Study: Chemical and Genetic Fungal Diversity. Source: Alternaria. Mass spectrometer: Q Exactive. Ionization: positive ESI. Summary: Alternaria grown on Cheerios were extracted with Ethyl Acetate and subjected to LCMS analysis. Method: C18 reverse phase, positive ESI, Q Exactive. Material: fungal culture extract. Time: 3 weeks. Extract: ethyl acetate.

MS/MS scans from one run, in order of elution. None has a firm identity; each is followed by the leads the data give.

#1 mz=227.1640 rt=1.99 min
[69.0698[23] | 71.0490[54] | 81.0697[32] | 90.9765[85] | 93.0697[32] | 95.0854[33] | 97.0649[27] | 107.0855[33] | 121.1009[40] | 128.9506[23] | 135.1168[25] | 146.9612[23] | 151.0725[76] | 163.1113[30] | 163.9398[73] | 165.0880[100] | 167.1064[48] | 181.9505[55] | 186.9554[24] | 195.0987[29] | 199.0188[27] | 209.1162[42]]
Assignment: Tentative composition C13H23O3+.

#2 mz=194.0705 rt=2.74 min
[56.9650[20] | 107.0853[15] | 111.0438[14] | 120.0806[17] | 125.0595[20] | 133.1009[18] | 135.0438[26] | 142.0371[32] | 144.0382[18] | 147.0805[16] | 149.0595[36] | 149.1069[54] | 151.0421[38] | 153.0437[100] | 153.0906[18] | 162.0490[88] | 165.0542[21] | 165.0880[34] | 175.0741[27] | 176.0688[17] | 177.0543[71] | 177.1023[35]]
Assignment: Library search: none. No confident formula.

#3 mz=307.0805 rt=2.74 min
[56.0498[8] | 98.0963[100] | 180.1017[9] | 193.0494[6] "C10H9O4+" | 205.0854[7] "C12H13O3+" | 208.0965[7] | 215.0699[15] "C13H11O3+" | 217.0854[28] "C13H13O3+" | 219.0648[28] "C12H11O4+" | 233.0805[7] "C13H13O4+" | 243.0648[60] "C14H11O4+" | 245.0805[20] "C14H13O4+" | 247.0592[7] "C13H11O5+" | 261.0753[36] "C14H13O5+" | 263.1274[6] | 271.0598[70] "C15H11O5+" | 272.0632[8] | 288.0329[6] | 289.0345[11] | 289.0699[97] "C15H13O6+" | 290.0730[9] | 307.0796[8] "C15H15O7+ precursor"]
Assignment: Likely formula C15H14O7 ([M+H]+, ion C15H15O7+).

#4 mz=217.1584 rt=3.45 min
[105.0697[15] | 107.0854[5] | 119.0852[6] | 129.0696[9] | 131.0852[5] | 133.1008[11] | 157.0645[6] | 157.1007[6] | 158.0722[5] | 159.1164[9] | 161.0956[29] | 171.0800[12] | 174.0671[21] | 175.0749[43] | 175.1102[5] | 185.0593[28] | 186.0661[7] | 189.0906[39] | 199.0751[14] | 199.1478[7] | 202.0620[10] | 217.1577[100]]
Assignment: Tentative composition C15H21O+.

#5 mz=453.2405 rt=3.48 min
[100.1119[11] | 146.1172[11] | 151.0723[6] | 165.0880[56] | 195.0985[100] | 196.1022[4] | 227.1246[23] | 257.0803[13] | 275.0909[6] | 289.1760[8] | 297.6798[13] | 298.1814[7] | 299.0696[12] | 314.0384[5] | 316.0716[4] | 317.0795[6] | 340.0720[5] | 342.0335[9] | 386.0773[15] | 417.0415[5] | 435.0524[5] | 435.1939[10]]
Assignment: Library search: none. No confident formula. Small ions: 146.1172 C7H16NO2+, 100.1119 C6H14N+.

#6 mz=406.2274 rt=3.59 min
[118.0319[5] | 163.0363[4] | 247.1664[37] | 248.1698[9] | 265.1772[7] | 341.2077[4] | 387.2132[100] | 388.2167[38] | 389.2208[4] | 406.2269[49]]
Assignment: Likely formula C21H34O6 ([M+Na]+, ion C21H34NaO6+). What was isolated is the M+1 isotope of that ion.

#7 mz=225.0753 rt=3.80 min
[93.0697[2] | 113.0596[3] | 123.0801[2] | 139.0752[3] | 141.0543[4] | 163.0724[15] | 165.0903[4] | 179.0700[61] "C10H11O3+" | 180.0735[3] | 181.0856[2] | 183.1014[15] | 184.0954[12] | 207.0648[100] "C11H11O4+" | 207.1365[2] | 208.0682[6]]
Assignment: Tentatively Sinapic acid, COc1cc(C=CC(=O)O)cc(OC)c1O or a related isomer (C11H12O5, [M+H]+).
Structure candidates for C11H12O5 [M+H]+, most likely first: Sinapic acid, COc1cc(C=CC(=O)O)cc(OC)c1O 0.08 | 3-(4-hydroxy-2,5-dimethoxyphenyl)prop-2-enoic acid, COc1cc(C=CC(=O)O)c(OC)cc1O 0.08 | 3-(3-hydroxy-4,5-dimethoxyphenyl)prop-2-enoic acid, COc1cc(C=CC(=O)O)cc(O)c1OC 0.06 | Erinaceolactone F, COc1cc2c(c(O)c1CCO)COC2=O 0.03 | not listed 0.75

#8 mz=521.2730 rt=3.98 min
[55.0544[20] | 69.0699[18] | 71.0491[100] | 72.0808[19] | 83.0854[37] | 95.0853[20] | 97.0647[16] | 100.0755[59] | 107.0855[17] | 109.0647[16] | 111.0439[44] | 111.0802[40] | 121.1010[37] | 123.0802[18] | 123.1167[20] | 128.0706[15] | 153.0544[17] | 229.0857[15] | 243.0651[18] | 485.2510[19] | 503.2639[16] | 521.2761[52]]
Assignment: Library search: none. No confident formula. Mass differences fit H2O to 503.2639, 2 H2O to 485.2510. Small ions: 153.0544 C8H9O3+, 128.0706 C6H10NO2+, 123.1167 C9H15+, 123.0802 C8H11O+, 111.0802 C7H11O+, 111.0439 C6H7O2+, 109.0647 C7H9O+, 107.0855 C8H11+, 100.0755 C5H10NO+, 97.0647 C6H9O+, 95.0853 C7H11+, 83.0854 C6H11+, 72.0808 C4H10N+, 71.0491 C4H7O+, 69.0699 C5H9+, 55.0544 C4H7+.

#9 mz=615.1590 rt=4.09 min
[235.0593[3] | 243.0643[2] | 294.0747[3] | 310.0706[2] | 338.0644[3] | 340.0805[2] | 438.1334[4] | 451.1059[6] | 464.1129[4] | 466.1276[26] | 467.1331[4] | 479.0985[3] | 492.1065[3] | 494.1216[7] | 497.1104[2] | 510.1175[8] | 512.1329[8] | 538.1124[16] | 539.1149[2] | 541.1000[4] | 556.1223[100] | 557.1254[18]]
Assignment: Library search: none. Ranked ion formulas (unconfirmed): C32H27N2O11+, score 0.19.

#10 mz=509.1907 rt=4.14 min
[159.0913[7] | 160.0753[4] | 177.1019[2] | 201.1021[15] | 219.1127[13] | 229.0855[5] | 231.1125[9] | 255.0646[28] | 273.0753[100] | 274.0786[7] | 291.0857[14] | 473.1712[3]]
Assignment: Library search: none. Ranked ion formulas (unconfirmed): C27H29N2O8+, score 0.62. Under C27H29N2O8+: peaks explained: 291.0857 C15H15O6+, 273.0753 C15H13O5+, 255.0646 C15H11O4+, 231.1125 C13H15N2O2+, 229.0855 C14H13O3+, 219.1127 C12H15N2O2+, 201.1021 C12H13N2O+, 160.0753 C10H10NO+, 159.0913 C10H11N2+.

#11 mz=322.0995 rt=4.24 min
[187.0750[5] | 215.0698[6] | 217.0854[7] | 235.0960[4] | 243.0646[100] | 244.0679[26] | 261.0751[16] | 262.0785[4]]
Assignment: Tentative composition C16H17O7+. What was isolated is the M+1 isotope of that ion.

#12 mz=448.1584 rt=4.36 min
[105.0697[4] "C8H9+" | 144.0804[9] "C10H10N+" | 151.0386[65] "C8H7O3+" | 156.0803[4] "C11H10N+" | 161.1320[3] | 170.0441[4] | 173.1075[5] | 173.1315[3] | 179.0699[100] "C10H11O3+" | 180.0742[6] | 188.0550[4] | 203.1177[7] | 215.1178[7] | 247.0597[3] | 247.1668[4] | 336.0034[3] | 359.2187[4] | 386.1950[3] | 392.0654[13] | 404.2057[4] | 430.2209[6] | 431.2011[6]]
Assignment: Tentative composition C22H26NO9+.

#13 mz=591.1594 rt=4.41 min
[306.0753[100] "C18H12NO4+" | 307.0786[10] | 310.0702[7] "C17H12NO5+" | 311.0768[2] | 322.0702[5] "C18H12NO5+" | 350.0650[4] "C19H12NO6+" | 510.1177[3] | 512.1332[7] "C29H22NO8+" | 528.1281[3] | 556.1219[10] "C30H22NO10+"]
Assignment: Tentative composition C30H27N2O11+. This ion alone may not settle the call.

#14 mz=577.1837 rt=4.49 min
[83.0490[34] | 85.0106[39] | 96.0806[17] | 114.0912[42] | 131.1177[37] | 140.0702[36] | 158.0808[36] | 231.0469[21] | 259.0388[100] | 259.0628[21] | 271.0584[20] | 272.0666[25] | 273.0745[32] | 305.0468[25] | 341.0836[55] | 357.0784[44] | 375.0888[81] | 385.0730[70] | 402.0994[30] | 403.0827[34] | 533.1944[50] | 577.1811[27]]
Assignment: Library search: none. Ranked ion formulas (unconfirmed): C27H33N2O10S+, score 0.33. Mass differences fit CO2 to 533.1944. Small ions: 158.0808 C7H12NO3+, 140.0702 C7H10NO2+, 131.1177 C6H15N2O+, 114.0912 C6H12NO+, 96.0806 C6H10N+, 83.0490 C5H7O+.

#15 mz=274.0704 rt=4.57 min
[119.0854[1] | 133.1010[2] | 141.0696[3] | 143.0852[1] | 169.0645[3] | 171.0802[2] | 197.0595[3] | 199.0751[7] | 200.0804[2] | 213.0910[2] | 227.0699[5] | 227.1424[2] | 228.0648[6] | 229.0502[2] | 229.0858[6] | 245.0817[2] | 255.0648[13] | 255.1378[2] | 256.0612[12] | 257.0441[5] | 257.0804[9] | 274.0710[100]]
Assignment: Tentative composition C14H12NO5+.
